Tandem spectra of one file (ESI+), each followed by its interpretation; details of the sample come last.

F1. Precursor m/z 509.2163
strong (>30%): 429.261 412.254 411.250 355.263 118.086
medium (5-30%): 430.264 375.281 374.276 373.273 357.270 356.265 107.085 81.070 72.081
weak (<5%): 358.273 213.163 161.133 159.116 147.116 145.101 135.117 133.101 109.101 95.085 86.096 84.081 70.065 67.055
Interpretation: Likely formula C24H38O8S ([M+Na]+, ion C24H38NaO8S+). tR 239 s.

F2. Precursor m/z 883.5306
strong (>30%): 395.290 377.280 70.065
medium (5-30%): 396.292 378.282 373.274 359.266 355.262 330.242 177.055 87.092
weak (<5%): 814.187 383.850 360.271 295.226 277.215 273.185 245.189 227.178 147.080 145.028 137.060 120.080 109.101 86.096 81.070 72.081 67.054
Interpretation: Tentative composition C50H71N6O8+. The call may need more than this one scan. Estimated probability 0.52. tR 231 s.
Peaks: m/z 70.065 C4H8N+ | m/z 72.081 C4H10N+ | m/z 87.092 C4H11N2+ | m/z 177.055 C10H9O3+ | m/z 277.215 C18H29O2+ | m/z 330.242 C21H32NO2+ | m/z 373.274 C24H37O3+ | m/z 377.280 C22H37N2O3+

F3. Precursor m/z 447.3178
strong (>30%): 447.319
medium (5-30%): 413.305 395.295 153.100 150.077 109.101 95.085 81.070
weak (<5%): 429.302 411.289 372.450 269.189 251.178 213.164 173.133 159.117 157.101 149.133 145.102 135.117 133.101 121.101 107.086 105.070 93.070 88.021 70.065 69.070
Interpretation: Small ions: 173.133 C13H17+, 159.117 C12H15+, 157.101 C12H13+, 149.133 C11H17+, 145.102 C11H13+, 135.117 C10H15+, 133.101 C10H13+, 121.101 C9H13+, 109.101 C8H13+, 107.086 C8H11+, 105.070 C8H9+, 95.085 C7H11+, 93.070 C7H9+, 81.070 C6H9+, 70.065 C4H8N+, 69.070 C5H9+. tR 274 s.

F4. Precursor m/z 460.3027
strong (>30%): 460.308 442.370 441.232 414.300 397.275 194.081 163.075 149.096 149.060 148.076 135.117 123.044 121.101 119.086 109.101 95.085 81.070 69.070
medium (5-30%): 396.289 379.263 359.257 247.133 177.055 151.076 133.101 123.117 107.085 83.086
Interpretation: Tentative composition C27H42NO5+. Estimated probability 0.70. tR 273 s.
Peaks: m/z 69.070 C5H9+ | m/z 81.070 C6H9+ | m/z 83.086 C6H11+ | m/z 95.085 C7H11+ | m/z 107.085 C8H11+ | m/z 109.101 C8H13+ | m/z 119.086 C9H11+ | m/z 121.101 C9H13+ | m/z 123.044 C7H7O2+ | m/z 123.117 C9H15+ | m/z 133.101 C10H13+ | m/z 135.117 C10H15+ | m/z 148.076 C9H10NO+ | m/z 149.060 C9H9O2+ | m/z 149.096 C10H13O+ | m/z 151.076 C9H11O2+ | m/z 163.075 C10H11O2+ | m/z 177.055 C10H9O3+ | m/z 194.081 C10H12NO3+ | m/z 247.133 C15H19O3+ | m/z 359.257 C23H35O3+ (C4H7NO2 lost) | m/z 379.263 C26H35O2+ (CH7NO3 lost) | m/z 396.289 C26H38NO2+ (CH2O2 + H2O lost) | m/z 397.275 C26H37O3+ (CH5NO2 lost) | m/z 414.300 C26H40NO3+ (CH2O2 lost) | m/z 460.308 precursor

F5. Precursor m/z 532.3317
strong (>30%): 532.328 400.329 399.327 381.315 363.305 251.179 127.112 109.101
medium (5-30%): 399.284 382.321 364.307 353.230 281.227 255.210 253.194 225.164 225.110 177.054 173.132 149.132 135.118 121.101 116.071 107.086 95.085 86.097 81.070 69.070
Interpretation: Tentative composition C27H50NO7S+. Estimated probability 0.54. tR 273 s.
Peaks: m/z 69.070 C5H9+ | m/z 81.070 C6H9+ | m/z 95.085 C7H11+ | m/z 107.086 C8H11+ | m/z 109.101 C8H13+ | m/z 121.101 C9H13+ | m/z 127.112 C8H15O+ | m/z 135.118 C10H15+ | m/z 149.132 C11H17+ | m/z 173.132 C13H17+ | m/z 177.054 C10H9O3+ | m/z 225.164 C17H21+ | m/z 251.179 C19H23+ | m/z 253.194 C19H25+ | m/z 255.210 C19H27+ | m/z 281.227 C21H29+ | m/z 399.327 C24H47O2S+ (C3H3NO5 lost) | m/z 532.328 precursor

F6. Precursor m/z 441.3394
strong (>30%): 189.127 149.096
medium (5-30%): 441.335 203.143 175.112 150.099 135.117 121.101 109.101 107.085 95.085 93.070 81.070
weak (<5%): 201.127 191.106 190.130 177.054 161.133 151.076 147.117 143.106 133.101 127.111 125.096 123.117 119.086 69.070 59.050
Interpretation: Ranked ion formulas (unconfirmed): C26H49O3S+ 0.28. Small ions: 135.117 C10H15+, 121.101 C9H13+, 109.101 C8H13+, 107.085 C8H11+, 95.085 C7H11+, 93.070 C7H9+, 81.070 C6H9+. tR 265 s.

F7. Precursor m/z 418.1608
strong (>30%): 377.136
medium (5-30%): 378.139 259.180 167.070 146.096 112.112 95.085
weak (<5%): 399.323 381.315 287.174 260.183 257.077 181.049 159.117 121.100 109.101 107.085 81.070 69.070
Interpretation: Ranked ion formulas (unconfirmed): C20H24N3O7+ 0.35. Small ions: 146.096 C10H12N+, 112.112 C7H14N+, 95.085 C7H11+. tR 247 s.

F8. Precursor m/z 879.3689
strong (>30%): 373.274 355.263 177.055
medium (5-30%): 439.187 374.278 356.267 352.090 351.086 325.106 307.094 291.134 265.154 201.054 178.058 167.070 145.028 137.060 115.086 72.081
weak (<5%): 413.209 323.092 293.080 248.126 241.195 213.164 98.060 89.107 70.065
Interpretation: Small ions: 115.086 C5H11N2O+, 72.081 C4H10N+. tR 223 s.

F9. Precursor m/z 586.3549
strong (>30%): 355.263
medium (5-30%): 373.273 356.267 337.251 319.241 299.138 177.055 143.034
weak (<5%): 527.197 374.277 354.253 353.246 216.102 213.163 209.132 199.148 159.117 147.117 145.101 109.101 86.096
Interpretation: Likely formula C30H48O10 ([M+NH4]+, ion C30H52NO10+). Much of the strong signal is not assigned to this ion. tR 251 s.

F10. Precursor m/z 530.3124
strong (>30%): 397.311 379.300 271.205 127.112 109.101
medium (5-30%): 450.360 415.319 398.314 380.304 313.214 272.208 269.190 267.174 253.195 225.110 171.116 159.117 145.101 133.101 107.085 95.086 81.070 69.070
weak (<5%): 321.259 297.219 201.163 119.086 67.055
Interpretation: Small ions: 171.116 C13H15+, 159.117 C12H15+, 145.101 C11H13+, 133.101 C10H13+, 127.112 C8H15O+, 109.101 C8H13+, 107.085 C8H11+, 95.086 C7H11+, 81.070 C6H9+, 69.070 C5H9+. tR 258 s.

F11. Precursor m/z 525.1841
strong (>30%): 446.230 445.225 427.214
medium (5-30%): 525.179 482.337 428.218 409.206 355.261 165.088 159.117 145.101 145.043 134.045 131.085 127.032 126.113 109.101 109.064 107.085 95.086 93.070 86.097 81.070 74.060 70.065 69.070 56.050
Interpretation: Small ions: 159.117 C12H15+, 145.101 C11H13+, 131.085 C10H11+, 109.101 C8H13+, 107.085 C8H11+, 95.086 C7H11+, 93.070 C7H9+, 86.097 C5H12N+, 81.070 C6H9+, 74.060 C3H8NO+, 70.065 C4H8N+, 69.070 C5H9+, 56.050 C3H6N+. tR 222 s.

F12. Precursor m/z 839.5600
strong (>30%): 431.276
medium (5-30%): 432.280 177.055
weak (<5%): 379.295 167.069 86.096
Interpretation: Tentative composition C48H80NaO10+. This scan alone may not settle the call. Estimated probability 0.88. tR 234 s.
Peaks: m/z 177.055 C10H9O3+ | m/z 431.276 C24H40NaO5+

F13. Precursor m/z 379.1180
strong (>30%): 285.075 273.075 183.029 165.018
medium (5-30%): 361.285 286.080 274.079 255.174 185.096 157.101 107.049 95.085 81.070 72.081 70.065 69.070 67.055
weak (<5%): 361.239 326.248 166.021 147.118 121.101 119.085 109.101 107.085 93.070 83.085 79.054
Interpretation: Small ions: 157.101 C12H13+, 107.049 C7H7O+, 95.085 C7H11+, 81.070 C6H9+, 72.081 C4H10N+, 70.065 C4H8N+, 69.070 C5H9+, 67.055 C5H7+. tR 274 s.

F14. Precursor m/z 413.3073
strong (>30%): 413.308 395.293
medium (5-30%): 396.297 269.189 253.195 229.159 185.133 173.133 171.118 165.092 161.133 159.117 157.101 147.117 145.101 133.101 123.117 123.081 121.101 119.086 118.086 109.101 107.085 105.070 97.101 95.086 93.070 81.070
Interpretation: Small ions: 173.133 C13H17+, 171.118 C13H15+, 161.133 C12H17+, 159.117 C12H15+, 157.101 C12H13+, 147.117 C11H15+, 145.101 C11H13+, 133.101 C10H13+, 123.117 C9H15+, 123.081 C8H11O+, 121.101 C9H13+, 119.086 C9H11+, 118.086 C5H12NO2+, 109.101 C8H13+, 107.085 C8H11+, 105.070 C8H9+, 97.101 C7H13+, 95.086 C7H11+, 93.070 C7H9+, 81.070 C6H9+. tR 260 s.

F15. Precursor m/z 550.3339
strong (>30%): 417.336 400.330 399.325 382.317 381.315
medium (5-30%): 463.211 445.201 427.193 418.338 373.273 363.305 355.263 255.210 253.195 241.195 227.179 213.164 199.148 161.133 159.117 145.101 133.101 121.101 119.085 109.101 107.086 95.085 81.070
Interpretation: Small ions: 161.133 C12H17+, 159.117 C12H15+, 145.101 C11H13+, 133.101 C10H13+, 121.101 C9H13+, 119.085 C9H11+, 109.101 C8H13+, 107.086 C8H11+, 95.085 C7H11+, 81.070 C6H9+. tR 232 s.

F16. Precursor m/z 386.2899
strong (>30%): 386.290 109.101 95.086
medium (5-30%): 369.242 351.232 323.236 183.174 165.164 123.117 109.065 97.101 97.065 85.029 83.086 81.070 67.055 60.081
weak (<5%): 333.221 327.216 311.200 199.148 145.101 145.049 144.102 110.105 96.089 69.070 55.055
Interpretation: Tentative composition C21H40NO5+. Estimated probability 0.76. tR 265 s.
Peaks: m/z 55.055 C4H7+ | m/z 60.081 C3H10N+ | m/z 67.055 C5H7+ | m/z 69.070 C5H9+ | m/z 81.070 C6H9+ | m/z 83.086 C6H11+ | m/z 85.029 C4H5O2+ | m/z 95.086 C7H11+ | m/z 97.065 C6H9O+ | m/z 97.101 C7H13+ | m/z 109.065 C7H9O+ | m/z 109.101 C8H13+ | m/z 123.117 C9H15+ | m/z 144.102 C7H14NO2+ | m/z 145.049 C6H9O4+ | m/z 145.101 C11H13+ | m/z 165.164 C12H21+ | m/z 183.174 C12H23O+ | m/z 199.148 C15H19+ (C6H21NO5 lost) | m/z 327.216 C18H31O5+ (C3H9N lost) | m/z 386.290 precursor

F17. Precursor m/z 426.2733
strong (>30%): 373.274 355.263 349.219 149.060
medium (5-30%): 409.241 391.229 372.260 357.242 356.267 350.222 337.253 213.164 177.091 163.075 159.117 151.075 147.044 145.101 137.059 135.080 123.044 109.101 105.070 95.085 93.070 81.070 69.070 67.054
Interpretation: Small ions: 159.117 C12H15+, 145.101 C11H13+, 109.101 C8H13+, 105.070 C8H9+, 95.085 C7H11+, 93.070 C7H9+, 81.070 C6H9+, 69.070 C5H9+, 67.054 C5H7+. tR 251 s.

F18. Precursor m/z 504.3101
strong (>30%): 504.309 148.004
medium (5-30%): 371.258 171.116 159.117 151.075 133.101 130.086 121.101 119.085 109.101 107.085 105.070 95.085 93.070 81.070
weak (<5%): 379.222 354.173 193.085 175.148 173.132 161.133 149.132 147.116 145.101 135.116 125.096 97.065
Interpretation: Tentatively CSCCNC(=O)CCC(C)C1CCC2C3C(O)CC4CC(O)CCC4(C)C3CC(O)C12C or a related isomer (C27H47NO4S, [M+Na]+). Class: Steroids and steroid derivatives. Another ion of the same compound would help confirm this. Estimated probability 0.52. tR 268 s.
Peaks: m/z 81.070 C6H9+ | m/z 93.070 C7H9+ | m/z 95.085 C7H11+ | m/z 97.065 C6H9O+ | m/z 105.070 C8H9+ | m/z 107.085 C8H11+ | m/z 109.101 C8H13+ | m/z 119.085 C9H11+ | m/z 121.101 C9H13+ | m/z 125.096 C8H13O+ | m/z 130.086 C6H12NO2+ | m/z 133.101 C10H13+ | m/z 135.116 C10H15+ | m/z 145.101 C11H13+ | m/z 147.116 C11H15+ | m/z 148.004 C2H7NNaO3S+ | m/z 149.132 C11H17+ | m/z 151.075 C9H11O2+ | m/z 159.117 C12H15+ | m/z 161.133 C12H17+ | m/z 171.116 C13H15+ | m/z 173.132 C13H17+ | m/z 175.148 C13H19+ | m/z 193.085 C11H13O3+ | m/z 354.173 C18H28NO4S+ (C9H19Na lost) | m/z 504.309 precursor

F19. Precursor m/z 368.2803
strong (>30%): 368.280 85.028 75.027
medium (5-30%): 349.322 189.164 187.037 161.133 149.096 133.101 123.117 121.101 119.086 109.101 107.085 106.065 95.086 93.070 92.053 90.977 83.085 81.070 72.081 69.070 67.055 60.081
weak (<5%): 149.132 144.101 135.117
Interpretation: Tentative composition C21H38NO4+. Estimated probability 0.79. tR 277 s.
Peaks: m/z 60.081 C3H10N+ | m/z 67.055 C5H7+ | m/z 69.070 C5H9+ | m/z 72.081 C4H10N+ | m/z 81.070 C6H9+ | m/z 83.085 C6H11+ | m/z 85.028 C4H5O2+ | m/z 93.070 C7H9+ | m/z 95.086 C7H11+ | m/z 106.065 C7H8N+ | m/z 107.085 C8H11+ | m/z 109.101 C8H13+ | m/z 119.086 C9H11+ | m/z 121.101 C9H13+ | m/z 123.117 C9H15+ | m/z 133.101 C10H13+ | m/z 135.117 C10H15+ | m/z 144.101 C7H14NO2+ | m/z 149.096 C10H13O+ | m/z 149.132 C11H17+ | m/z 161.133 C12H17+ | m/z 189.164 C14H21+ (C7H17NO4 lost) | m/z 368.280 precursor

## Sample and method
Species: Mus musculus
Instrument: Q Exactive
Preparation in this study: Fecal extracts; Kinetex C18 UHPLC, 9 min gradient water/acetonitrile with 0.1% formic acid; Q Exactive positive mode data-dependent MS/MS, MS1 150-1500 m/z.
Run details: method: C18 UHPLC, Q Exactive, positive mode; material: feces; strain: C57BL/6N
Title: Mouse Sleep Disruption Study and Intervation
